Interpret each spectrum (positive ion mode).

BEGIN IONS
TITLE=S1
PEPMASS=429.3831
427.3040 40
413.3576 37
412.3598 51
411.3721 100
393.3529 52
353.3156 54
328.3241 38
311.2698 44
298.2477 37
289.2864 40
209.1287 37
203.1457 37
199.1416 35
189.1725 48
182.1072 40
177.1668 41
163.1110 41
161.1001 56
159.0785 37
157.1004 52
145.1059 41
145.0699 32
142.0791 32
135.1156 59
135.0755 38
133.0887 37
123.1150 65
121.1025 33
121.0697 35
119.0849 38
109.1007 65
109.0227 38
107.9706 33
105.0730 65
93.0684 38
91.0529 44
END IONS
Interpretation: Ion formula probably C28H49N2O+. Another ion of the same compound would help confirm this. tR 8.6 min.
Peak formulas, by exact mass: 91.0529: C7H7+; 93.0684: C7H9+; 109.1007: C8H13+; 119.0849: C9H11+; 123.1150: C9H15+; 135.1156: C10H15+; 157.1004: C12H13+; 159.0785: C11H11O+; 163.1110: C11H15O+; 289.2864: C21H37+; 298.2477: C21H32N+; 311.2698: C23H35+; 353.3156: C26H41+ (C2H8N2O lost); 411.3721: C28H47N2+ (H2O lost); 412.3598: C28H46NO+ (NH3 lost)

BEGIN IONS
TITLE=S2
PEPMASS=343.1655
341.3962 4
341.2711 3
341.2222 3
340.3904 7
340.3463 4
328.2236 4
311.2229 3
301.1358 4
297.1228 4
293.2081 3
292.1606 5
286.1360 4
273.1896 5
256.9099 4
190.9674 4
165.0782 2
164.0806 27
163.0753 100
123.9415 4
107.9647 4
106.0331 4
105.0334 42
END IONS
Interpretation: Ion formula probably C19H23N2O4+. This scan alone may not settle the call. tR 9.7 min.
Peak formulas, by exact mass: 105.0334: C7H5O+; 163.0753: C10H11O2+; 297.1228: C17H17N2O3+ (C2H6O lost)

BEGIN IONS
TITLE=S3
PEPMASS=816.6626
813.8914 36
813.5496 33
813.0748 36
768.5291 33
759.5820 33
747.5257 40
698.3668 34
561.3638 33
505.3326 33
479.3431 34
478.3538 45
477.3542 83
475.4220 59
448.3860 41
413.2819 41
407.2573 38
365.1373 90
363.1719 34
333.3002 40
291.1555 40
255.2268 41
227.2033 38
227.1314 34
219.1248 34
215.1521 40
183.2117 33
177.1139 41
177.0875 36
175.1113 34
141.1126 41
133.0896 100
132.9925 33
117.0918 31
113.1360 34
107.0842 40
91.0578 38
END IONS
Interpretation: Tentatively the lipid HexCer 40:1;O4 (C46H89NO10, [M+H]+). This scan alone may not settle the call. tR 8.5 min.
Peak formulas, by exact mass: 107.0842: C8H11+; 117.0918: C6H13O2+; 175.1113: C12H15O+; 183.2117: C13H27+; 291.1555: C17H23O4+; 333.3002: C19H41O4+; 413.2819: C30H37O+; 448.3860: C32H50N+; 505.3326: C26H49O9+; 561.3638: C29H53O10+

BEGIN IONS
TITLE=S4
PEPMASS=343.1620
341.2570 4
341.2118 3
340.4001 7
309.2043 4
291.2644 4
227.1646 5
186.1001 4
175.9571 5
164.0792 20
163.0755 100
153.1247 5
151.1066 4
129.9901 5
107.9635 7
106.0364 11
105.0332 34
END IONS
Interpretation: Ion formula probably C19H23N2O4+. This scan alone may not settle the call. tR 9.7 min.
Peak formulas, by exact mass: 105.0332: C7H5O+; 151.1066: C5H15N2O3+; 153.1247: C10H17O+; 163.0755: C10H11O2+

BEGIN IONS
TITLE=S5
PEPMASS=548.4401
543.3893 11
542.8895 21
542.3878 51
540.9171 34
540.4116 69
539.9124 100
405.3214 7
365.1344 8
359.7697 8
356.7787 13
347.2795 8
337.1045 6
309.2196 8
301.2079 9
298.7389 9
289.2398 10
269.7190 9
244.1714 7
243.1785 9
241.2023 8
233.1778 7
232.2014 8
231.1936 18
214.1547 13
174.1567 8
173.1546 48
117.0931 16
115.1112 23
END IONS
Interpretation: Ion formula probably C30H60NO7+. The selected precursor is its M+2 isotope peak. tR 8.5 min.

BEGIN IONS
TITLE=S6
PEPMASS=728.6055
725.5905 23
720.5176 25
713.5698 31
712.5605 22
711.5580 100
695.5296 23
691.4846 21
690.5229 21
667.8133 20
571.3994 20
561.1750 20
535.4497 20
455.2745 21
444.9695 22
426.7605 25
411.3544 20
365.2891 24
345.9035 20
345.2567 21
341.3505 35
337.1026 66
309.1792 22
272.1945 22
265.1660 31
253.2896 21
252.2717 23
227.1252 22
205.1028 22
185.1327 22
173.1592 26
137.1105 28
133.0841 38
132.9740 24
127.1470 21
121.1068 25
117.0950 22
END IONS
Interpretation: Ion formula probably C42H82NO8+. tR 8.5 min.

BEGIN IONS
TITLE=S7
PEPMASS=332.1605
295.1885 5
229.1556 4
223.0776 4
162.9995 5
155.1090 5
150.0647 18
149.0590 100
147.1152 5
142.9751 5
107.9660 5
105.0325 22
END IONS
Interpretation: Ion C16H27ClNO4+, likely [M+NH4]+ of C16H23ClO4; structure open. This scan alone may not settle the call. tR 9.6 min.
Peak formulas, by exact mass: 105.0325: C7H5O+; 147.1152: C11H15+; 149.0590: C9H9O2+; 229.1556: C16H21O+
Possible structures for C16H23ClO4 [M+NH4]+ (probability): 15% O=C(OCCOCCOCCCCCCl)c1ccccc1 (in silico); 85% not listed

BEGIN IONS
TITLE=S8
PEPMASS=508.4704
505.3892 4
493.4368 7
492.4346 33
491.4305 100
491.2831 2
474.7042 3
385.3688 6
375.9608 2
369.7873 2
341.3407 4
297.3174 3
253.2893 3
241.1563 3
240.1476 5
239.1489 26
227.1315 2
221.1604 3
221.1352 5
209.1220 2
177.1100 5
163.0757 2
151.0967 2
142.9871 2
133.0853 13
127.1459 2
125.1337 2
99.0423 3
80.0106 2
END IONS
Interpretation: Ion formula probably C32H62NO3+. This scan alone may not settle the call. tR 8.6 min.

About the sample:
Species: Homo sapiens
Acquired on: maXis
Material: skin swab
Dataset: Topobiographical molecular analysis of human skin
